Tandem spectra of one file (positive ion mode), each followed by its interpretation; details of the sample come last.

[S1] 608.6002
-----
(236.237,324) C16H30N+
(250.250,87)
(254.248,56) C16H32NO+
(534.526,31)
(572.568,45)
(572.594,46)
(590.587,999) C39H76NO2+ (H2O lost)
(608.597,311) C39H78NO3+ (precursor)
-----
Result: A weak lead: Cer 39:1;O2, C39H77NO3, [M+H]+. RT 8.3 min.

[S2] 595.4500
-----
(157.100,139) C12H13+
(169.098,106)
(171.115,109)
(173.135,152)
(237.162,167)
(293.225,107)
(317.116,999)
(411.311,127)
(535.430,931)
(578.593,130)
-----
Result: Tentative composition C40H60NaO2+. RT 9.7 min.

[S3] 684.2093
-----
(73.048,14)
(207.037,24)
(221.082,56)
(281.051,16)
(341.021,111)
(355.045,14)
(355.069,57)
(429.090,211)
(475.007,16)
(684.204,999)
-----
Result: Likely siloxane background ion. RT 8.1 min.

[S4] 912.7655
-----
(575.497,49)
(577.515,48)
(599.501,36) C39H67O4+
(601.519,795) C39H69O4+
(603.535,529) C39H71O4+
(613.477,80)
(625.517,57) C41H69O4+
(877.729,46) C57H97O6+ (H2O + NH3 lost)
(895.739,316) C57H99O7+ (NH3 lost)
(912.766,999) C57H102NO7+ (precursor)
-----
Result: Tentative composition C57H102NO7+. RT 9.9 min.

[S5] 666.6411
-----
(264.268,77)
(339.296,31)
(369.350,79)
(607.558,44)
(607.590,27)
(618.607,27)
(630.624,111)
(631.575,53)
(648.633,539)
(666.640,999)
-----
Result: Tentative composition C42H84NO4+. This scan alone may not settle the call. RT 8.8 min.

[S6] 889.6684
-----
(88.113,105)
(574.488,15)
(575.502,25) C37H67O4+
(576.506,51) C39H69K+•
(601.519,88) C39H69O4+
(602.522,259) C41H71K+•
(603.536,18) C39H71O4+
(604.539,41) C39H72O4+•
(872.735,20)
(889.671,999) C55H94KO6+ (precursor)
-----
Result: Tentative composition C55H94KO6+. RT 9.9 min.

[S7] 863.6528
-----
(88.112,184)
(550.493,80)
(575.504,403) C37H67O4+
(576.507,856)
(577.518,60) C37H69O4+
(578.522,138) C39H71K+•
(603.536,371) C39H71O4+
(604.539,924) C39H72O4+•
(846.724,76)
(863.659,999) C53H92KO6+ (precursor)
-----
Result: Tentative composition C53H92KO6+. RT 9.8 min.

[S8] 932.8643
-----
(74.098,23)
(88.113,35)
(102.128,111)
(603.535,10) C39H71O4+
(612.886,9)
(613.891,17)
(647.485,8)
(650.643,16) C42H84NO3+
(914.893,17)
(932.852,999)
-----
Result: Tentative composition C59H114NO6+. This scan alone may not settle the call. RT 10.4 min.

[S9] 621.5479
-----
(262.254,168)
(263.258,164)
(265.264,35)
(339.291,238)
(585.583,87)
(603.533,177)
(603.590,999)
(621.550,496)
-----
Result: Tentative composition C39H73O5+. Some main peaks are unassigned, so the spectrum may be mixed. RT 8.1 min.

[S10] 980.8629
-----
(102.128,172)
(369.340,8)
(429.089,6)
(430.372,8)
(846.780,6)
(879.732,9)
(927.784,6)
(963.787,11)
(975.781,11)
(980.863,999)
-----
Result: Tentative composition C63H114NO6+. RT 10.2 min.

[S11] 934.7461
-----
(88.113,121)
(339.286,81)
(589.484,99) C37H65O5+
(613.479,66) C39H65O5+
(623.501,999) C41H67O4+
(625.521,421)
(633.515,61)
(649.520,60) C43H69O4+
(899.713,103) C59H95O6+ (H2O + NH3 lost)
(917.731,424)
-----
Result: Tentative composition C59H100NO7+. RT 9.6 min.

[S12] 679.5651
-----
(59.063,416)
(293.211,331) C18H29O3+
(311.219,104)
(369.350,999) C27H45+
(369.376,104)
(619.169,203)
(644.549,404) C45H72O2+•
(661.664,168)
(661.716,168)
(662.476,210)
-----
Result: Tentative composition C45H75O4+. This scan alone may not settle the call. RT 8.8 min.

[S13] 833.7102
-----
(184.072,131) C9H12O4+•
(640.598,17)
(650.523,49)
(650.579,17)
(671.663,19)
(764.583,19)
(774.510,46)
(774.582,54)
(823.677,24)
(833.704,999) C47H98N2O7P+ (precursor)
-----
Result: C47H98N2O7P+; most likely C47H97N2O7P as [M+H]+. No structure assigned. RT 8.2 min.

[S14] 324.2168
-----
(88.117,29)
(149.023,685) C8H5O3+
(205.085,307)
(263.988,49)
(279.159,412) C16H23O4+ (C2H7N lost)
(307.177,28)
(324.217,999) C18H30NO4+ (precursor)
-----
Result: Tentative composition C18H30NO4+. This spectrum alone may not be enough to confirm it. RT 8.9 min.
Ranked candidates for C18H26O4 [M+NH4]+: Dipentyl phthalate, CCCCCOC(=O)c1ccccc1C(=O)OCCCCC 0.28; none of these 0.72

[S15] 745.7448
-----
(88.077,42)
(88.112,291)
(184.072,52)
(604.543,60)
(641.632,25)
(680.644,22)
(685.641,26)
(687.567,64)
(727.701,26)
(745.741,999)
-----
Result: Small ions: 88.112 C5H14N+, 88.077 C4H10NO+. No formula scored well. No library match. RT 9.3 min.

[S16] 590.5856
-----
(224.224,9)
(224.239,18)
(236.236,241) C16H30N+
(250.249,71)
(254.241,23)
(354.383,15)
(560.571,51)
(572.574,47) C39H74NO+ (H2O lost)
(573.398,79)
(590.587,999) C39H76NO2+ (precursor)
-----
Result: A weak lead: Cer 39:1;O2, C39H77NO3, [M+H-H2O]+. RT 8.3 min.

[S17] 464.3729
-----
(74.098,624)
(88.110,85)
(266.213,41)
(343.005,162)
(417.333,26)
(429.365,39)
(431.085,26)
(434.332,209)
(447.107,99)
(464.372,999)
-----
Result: Tentative composition C28H50NO4+. This scan alone may not settle the call. RT 8.7 min.

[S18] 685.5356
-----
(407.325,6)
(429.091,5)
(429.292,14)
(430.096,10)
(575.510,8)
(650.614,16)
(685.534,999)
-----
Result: Tentative composition C41H74NaO6+. This scan alone may not settle the call. RT 8.6 min.

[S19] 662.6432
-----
(264.269,163) C18H34N+
(278.284,124) C19H36N+
(626.625,89) C43H80NO+ (2 H2O lost)
(644.633,999) C43H82NO2+ (H2O lost)
(662.639,392) C43H84NO3+ (precursor)
-----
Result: A weak lead: Cer 43:2;O2, C43H83NO3, [M+H]+. RT 8.7 min.

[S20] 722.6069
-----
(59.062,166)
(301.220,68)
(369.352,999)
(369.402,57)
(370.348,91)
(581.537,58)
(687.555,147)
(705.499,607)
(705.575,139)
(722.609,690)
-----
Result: Ion formula C47H80NO4+; adduct and structure open. This scan alone may not settle the call. RT 8.8 min.

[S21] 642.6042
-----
(341.303,289) C21H41O3+
(607.568,999) C39H75O4+ (H2O + NH3 lost)
(625.576,30)
(642.608,257) C39H80NO5+ (precursor)
-----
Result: Tentative composition C39H80NO5+. RT 8.9 min.

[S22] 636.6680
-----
(268.299,187) C18H38N+
(286.309,34) C18H40NO+
(368.387,72) C24H50NO+
(618.654,276) C42H84NO+ (H2O lost)
(619.642,11)
(636.666,999) C42H86NO2+ (precursor)
-----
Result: Tentatively N-[(2S,3R)-3-hydroxyoctadecan-2-yl]tetracosanamide, CCCCCCCCCCCCCCCCCCCCCCCC(=O)NC(C)C(O)CCCCCCCCCCCCCCC or a related isomer (C42H85NO2, [M+H]+). RT 9.3 min.
Ranked candidates for C42H85NO2 [M+H]+: N-[(2S,3R)-3-hydroxyoctadecan-2-yl]tetracosanamide, CCCCCCCCCCCCCCCCCCCCCCCC(=O)NC(C)C(O)CCCCCCCCCCCCCCC 0.53; N-(1-hydroxyoctadecan-2-yl)tetracosanamide, CCCCCCCCCCCCCCCCCCCCCCCC(=O)NC(CO)CCCCCCCCCCCCCCCC 0.05; none of these 0.42

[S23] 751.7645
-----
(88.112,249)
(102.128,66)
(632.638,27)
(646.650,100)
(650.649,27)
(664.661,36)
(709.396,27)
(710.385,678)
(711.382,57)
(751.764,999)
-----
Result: Small ions: 102.128 C6H16N+, 88.112 C5H14N+. No formula scored well. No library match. RT 9.0 min.

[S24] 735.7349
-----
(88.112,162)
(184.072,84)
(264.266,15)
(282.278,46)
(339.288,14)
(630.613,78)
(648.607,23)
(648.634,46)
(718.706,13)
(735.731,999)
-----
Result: Small ions: 88.112 C5H14N+. No formula scored well. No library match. RT 8.5 min.

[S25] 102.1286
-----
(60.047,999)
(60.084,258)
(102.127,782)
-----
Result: Tentative composition C6H16N+. RT 8.3 min.

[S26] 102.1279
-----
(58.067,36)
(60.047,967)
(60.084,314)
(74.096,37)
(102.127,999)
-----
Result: Tentative composition C6H16N+. Some main peaks are unassigned, so the spectrum may be mixed. RT 8.8 min.

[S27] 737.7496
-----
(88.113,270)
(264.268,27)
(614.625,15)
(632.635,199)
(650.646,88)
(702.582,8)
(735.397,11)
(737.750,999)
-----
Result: Small ions: 88.113 C5H14N+. Ranked ion formulas (unconfirmed): C47H97N2O3+ (score 0.42, explains 54%). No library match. RT 9.0 min.

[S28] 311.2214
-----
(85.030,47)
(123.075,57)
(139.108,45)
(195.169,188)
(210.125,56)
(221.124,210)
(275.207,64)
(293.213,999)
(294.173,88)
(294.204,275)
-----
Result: Tentative composition C18H31O4+. This spectrum alone may not be enough to confirm it. RT 8.8 min.

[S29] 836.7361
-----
(88.113,54)
(184.073,56)
(313.273,66) C19H37O3+
(523.473,173) C33H63O4+
(549.490,211) C35H65O4+
(551.504,999) C35H67O4+
(563.469,74) C35H63O5+
(577.518,428) C37H69O4+
(605.555,129)
(819.709,110) C51H95O7+ (NH3 lost)
-----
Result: Tentative composition C51H98NO7+. RT 9.9 min.

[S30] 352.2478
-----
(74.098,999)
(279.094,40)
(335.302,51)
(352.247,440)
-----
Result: Ion formula C20H34NO4+; adduct and structure open. This scan alone may not settle the call. RT 9.6 min.

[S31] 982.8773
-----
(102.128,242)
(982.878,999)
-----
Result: Tentative composition C63H116NO6+. RT 10.3 min.

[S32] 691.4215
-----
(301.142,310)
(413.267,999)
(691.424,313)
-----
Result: Tentative composition C40H60NaO8+. This scan alone may not settle the call. RT 8.3 min.

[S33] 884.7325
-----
(549.486,28) C35H65O4+
(573.489,288) C37H65O4+
(575.505,634) C37H67O4+
(577.520,23)
(601.518,33) C39H69O4+
(611.468,32) C39H63O5+
(625.520,37) C41H69O4+
(849.697,30) C55H93O6+ (H2O + NH3 lost)
(867.708,232) C55H95O7+ (NH3 lost)
(884.738,999) C55H98NO7+ (precursor)
-----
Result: Tentative composition C55H98NO7+. RT 9.6 min.

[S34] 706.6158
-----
(184.072,82)
(367.336,798) C27H43+
(369.353,807) C27H45+
(671.559,80)
(671.590,126)
(688.687,67)
(689.533,85)
(689.583,74) C47H77O3+ (NH3 lost)
(689.701,62)
(706.605,999) C47H80NO3+ (precursor)
-----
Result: Lipid CE 20:4;O (C47H76O3, [M+NH4]+); chains and positions are not fixed. This scan alone may not settle the call. RT 9.3 min.

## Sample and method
Organism or sample type: Homo sapiens
Clinical group: fatty liver disease (NAFLD)
Time: 1 month
Method: positive mode QTOF
Material: serum
Treatment: subcutaneous leptin
Title: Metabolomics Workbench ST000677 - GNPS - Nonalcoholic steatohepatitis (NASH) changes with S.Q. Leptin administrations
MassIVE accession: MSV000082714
